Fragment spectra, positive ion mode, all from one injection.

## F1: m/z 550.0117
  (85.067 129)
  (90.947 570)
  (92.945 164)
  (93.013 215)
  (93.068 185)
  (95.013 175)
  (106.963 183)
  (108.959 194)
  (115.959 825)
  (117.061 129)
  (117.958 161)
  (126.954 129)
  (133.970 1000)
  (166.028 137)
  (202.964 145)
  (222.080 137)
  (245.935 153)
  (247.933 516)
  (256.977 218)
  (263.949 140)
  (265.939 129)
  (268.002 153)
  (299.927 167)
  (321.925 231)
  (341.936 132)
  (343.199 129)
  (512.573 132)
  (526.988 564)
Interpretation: Likely inorganic or metal-containing ion. A better scan would help confirm this. (p = 0.68). Observed at 3.0 min.

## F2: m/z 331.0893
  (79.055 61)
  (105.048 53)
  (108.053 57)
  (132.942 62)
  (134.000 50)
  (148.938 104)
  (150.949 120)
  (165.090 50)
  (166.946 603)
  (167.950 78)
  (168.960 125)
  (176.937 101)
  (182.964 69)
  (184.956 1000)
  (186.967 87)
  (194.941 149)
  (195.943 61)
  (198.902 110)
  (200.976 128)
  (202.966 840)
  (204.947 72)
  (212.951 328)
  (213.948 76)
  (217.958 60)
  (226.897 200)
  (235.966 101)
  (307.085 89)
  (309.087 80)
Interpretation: Reads as iron adduct ion (FeC13H25NO3S+). (p = 0.81). Observed at 3.1 min.

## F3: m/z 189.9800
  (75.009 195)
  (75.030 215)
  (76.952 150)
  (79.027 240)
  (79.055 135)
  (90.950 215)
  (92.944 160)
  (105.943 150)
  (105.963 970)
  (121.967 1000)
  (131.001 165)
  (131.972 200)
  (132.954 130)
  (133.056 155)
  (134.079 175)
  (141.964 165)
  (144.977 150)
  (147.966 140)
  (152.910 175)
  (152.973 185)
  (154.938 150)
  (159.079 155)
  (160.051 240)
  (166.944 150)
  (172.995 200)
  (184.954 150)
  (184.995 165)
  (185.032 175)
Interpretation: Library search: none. No formula scored well. Observed at 3.1 min.

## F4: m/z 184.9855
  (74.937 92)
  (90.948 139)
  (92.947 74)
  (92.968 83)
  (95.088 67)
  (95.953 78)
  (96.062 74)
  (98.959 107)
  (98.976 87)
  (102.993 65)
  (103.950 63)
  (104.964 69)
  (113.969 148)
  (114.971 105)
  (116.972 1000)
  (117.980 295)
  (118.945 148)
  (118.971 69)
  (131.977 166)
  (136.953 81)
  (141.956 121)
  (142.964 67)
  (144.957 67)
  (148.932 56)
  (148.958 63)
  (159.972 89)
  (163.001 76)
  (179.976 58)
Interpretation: Likely inorganic or metal-containing ion. A better scan would help confirm this. (p = 0.78). Observed at 3.2 min.

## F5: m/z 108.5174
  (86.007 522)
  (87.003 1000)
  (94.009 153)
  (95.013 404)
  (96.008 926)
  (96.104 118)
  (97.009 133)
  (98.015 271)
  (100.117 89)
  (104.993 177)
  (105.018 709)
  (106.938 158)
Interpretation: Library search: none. No formula scored well. Observed at 3.2 min.

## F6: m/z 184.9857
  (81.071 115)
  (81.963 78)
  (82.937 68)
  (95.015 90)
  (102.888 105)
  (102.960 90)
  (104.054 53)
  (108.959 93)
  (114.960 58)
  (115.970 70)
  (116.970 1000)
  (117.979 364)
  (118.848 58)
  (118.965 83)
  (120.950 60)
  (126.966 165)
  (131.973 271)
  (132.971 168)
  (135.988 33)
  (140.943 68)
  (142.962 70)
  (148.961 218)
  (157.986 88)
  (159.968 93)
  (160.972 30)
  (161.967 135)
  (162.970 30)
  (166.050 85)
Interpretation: Likely inorganic or metal-containing ion. A better scan would help confirm this. (p = 0.78). Observed at 3.2 min.

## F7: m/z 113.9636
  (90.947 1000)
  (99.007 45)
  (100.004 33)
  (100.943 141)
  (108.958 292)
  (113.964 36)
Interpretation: Likely inorganic or metal-containing ion. (p = 0.80). Observed at 3.4 min.

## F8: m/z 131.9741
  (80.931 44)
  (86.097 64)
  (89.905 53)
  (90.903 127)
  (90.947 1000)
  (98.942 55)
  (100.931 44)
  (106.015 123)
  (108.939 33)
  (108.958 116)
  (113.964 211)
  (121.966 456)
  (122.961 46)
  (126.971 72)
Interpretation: Likely inorganic or metal-containing ion. (p = 0.80). Observed at 3.4 min.

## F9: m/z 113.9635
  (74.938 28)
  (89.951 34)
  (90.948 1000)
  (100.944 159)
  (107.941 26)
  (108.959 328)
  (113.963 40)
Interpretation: Likely inorganic or metal-containing ion. (p = 0.80). Observed at 3.5 min.

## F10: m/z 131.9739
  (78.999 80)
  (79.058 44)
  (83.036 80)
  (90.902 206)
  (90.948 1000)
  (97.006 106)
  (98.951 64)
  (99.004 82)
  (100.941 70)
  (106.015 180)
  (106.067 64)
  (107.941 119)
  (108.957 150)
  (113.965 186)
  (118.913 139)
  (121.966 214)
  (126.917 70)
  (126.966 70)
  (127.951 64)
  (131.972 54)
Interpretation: Likely inorganic or metal-containing ion. (p = 0.80). Observed at 3.5 min.

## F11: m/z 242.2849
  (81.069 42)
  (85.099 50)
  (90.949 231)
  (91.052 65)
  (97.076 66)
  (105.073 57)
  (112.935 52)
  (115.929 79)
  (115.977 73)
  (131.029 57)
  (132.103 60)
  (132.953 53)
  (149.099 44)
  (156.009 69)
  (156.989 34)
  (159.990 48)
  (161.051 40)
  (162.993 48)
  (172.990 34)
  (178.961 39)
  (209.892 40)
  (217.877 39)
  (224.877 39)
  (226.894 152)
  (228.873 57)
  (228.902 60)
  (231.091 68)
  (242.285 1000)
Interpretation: Tentative composition C16H36N+. Observed at 3.5 min.

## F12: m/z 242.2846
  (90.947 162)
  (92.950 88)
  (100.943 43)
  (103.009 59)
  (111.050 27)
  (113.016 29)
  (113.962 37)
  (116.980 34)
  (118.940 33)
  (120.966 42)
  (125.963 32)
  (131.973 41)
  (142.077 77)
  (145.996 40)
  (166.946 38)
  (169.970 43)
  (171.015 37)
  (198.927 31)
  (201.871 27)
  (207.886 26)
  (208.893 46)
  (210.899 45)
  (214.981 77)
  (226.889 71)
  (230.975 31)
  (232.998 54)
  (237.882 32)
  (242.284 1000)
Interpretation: Tentative composition C16H36N+. Observed at 3.5 min.

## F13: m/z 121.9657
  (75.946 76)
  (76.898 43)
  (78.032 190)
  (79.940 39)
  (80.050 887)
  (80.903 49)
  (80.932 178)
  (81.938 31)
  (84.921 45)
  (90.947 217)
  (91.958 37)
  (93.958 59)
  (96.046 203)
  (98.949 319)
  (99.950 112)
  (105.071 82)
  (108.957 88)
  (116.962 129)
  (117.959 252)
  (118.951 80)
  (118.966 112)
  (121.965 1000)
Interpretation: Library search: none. No formula scored well. Observed at 3.6 min.

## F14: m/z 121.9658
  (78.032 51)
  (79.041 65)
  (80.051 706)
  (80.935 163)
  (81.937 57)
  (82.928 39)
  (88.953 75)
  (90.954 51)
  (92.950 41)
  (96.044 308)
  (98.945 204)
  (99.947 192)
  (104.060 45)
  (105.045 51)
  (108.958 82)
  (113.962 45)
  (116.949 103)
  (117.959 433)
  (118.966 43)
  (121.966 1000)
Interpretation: Likely inorganic or metal-containing ion. A better scan would help confirm this. (p = 0.77). Observed at 3.6 min.

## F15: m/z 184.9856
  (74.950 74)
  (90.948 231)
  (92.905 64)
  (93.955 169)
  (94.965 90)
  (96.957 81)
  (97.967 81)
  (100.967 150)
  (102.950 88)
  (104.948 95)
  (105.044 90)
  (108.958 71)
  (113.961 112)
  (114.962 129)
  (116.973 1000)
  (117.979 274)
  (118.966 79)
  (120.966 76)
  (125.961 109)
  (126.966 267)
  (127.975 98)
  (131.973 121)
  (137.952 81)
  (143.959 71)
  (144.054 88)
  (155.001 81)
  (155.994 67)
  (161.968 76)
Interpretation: Likely inorganic or metal-containing ion. A better scan would help confirm this. (p = 0.73). Observed at 3.7 min.

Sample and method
Acquired on: maXis
Run type: blank
Dataset: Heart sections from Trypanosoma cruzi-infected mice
